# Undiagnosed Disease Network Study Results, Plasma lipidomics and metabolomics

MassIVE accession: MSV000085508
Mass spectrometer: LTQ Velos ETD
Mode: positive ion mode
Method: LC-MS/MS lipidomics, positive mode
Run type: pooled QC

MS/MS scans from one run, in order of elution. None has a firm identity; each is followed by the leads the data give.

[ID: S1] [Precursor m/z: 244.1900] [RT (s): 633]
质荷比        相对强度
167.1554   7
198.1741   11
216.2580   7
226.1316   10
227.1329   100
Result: The ion is C13H26NO3+. A better scan would help confirm this. Much of the strong signal is not assigned to this ion.

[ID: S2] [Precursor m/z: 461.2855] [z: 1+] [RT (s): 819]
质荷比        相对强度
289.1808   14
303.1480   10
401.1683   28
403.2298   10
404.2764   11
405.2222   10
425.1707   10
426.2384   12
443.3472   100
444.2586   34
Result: Neutral losses: NH3 to 444.2586, C4H8 to 405.2222. No confident formula. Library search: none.

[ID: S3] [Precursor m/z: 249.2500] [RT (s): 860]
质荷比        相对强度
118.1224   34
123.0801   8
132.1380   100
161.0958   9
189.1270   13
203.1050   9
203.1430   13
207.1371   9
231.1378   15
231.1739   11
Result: No confident formula. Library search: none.

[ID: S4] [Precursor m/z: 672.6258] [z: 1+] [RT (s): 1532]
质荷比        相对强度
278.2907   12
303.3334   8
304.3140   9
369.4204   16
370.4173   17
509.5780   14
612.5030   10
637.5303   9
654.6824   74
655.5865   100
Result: The ion is C42H83NNaO3+. This ion alone may not settle the call.
